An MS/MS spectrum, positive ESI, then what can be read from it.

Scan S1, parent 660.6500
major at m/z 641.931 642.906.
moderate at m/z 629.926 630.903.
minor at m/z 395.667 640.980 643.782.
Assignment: Reads as inorganic or metal-containing ion. Estimated probability 0.80. Eluted at 65.9 min.

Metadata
Source: Homo sapiens
Instrument: LTQ Orbitrap Velos
Method: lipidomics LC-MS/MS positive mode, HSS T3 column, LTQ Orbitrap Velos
Treatment: mock infection
Material: primary human airway epithelial cells
Time: 0 h
Dataset: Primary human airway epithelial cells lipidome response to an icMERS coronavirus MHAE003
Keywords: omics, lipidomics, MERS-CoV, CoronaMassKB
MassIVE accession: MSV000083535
